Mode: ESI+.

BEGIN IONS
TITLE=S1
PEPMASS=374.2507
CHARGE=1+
275.161 100 C17H23O3+ (C2H13NO3 lost)
307.187 61 C18H27O4+ (CH9NO2 lost)
265.177 37 C16H25O3+
312.323 29
293.172 17 C17H25O4+ (C2H11NO2 lost)
233.151 15
247.166 9 C16H23O2+
325.198 7 C18H29O5+ (CH7NO lost)
339.213 7 C19H31O5+ (H2O + NH3 lost)
343.207 7 C18H31O6+ (CH5N lost)
251.161 6
195.100 5 C11H15O3+
123.079 5 C8H11O+
151.074 4 C9H11O2+
END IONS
Ion C19H36NO6+, likely [M+NH4]+ of C19H32O6; structure open. (p = 0.73). Observed at 9.0 min.

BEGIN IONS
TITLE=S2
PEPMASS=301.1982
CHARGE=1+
255.156 100 C14H23O4+ (C2H6O lost)
181.157 56 C12H21O+
237.146 47 C14H21O3+ (C2H8O2 lost)
209.151 21 C13H21O2+ (C3H8O3 lost)
163.146 12 C12H19+
173.131 9 C13H17+
219.135 9 C14H19O2+ (C2H10O3 lost)
191.141 8 C13H19O+
121.100 6 C9H13+
201.125 6 C14H17O+
149.131 6 C11H17+
159.115 5 C12H15+
131.084 4 C10H11+
125.058 4
END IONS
Ion C16H29O5+, likely [M+H]+ of C16H28O5; structure open. (p = 0.84). Observed at 9.1 min.

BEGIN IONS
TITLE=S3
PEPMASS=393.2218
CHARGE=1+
393.221 100 precursor
361.197 7
375.211 4 C20H32NaO5+ (H2O lost)
343.187 4
283.167 4 C19H23O2+
329.173 4
273.146 3 C17H21O3+
301.175 3
147.115 3 C11H15+
173.094 3 C12H13O+
159.115 3 C12H15+
315.192 3 C20H27O3+ (H7NaO3 lost)
301.139 3
255.135 3 C17H19O2+
END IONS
Ion formula probably C20H34NaO6+. Another ion of the same compound would help confirm this. (p = 0.65). Observed at 9.1 min.

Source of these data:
Listed for the study as a whole: Synechococcus, environmental samples
Acquired on: Orbitrap Fusion
Study design: Interlaboratory comparison of LC-MS analysis of marine dissolved organic matter and algal extracts. Samples include an algal extract, a marine DOM sample and dilutions of the algal extract in the marine DOM matrix, measured in positive mode.
Preparation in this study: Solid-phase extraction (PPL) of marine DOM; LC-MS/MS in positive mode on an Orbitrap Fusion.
Sample: method: positive mode MS2, Orbitrap Fusion; material: algal extract diluted in marine DOM
Data set: DOM Interlab-LCMS 2021 - lab20
Accession: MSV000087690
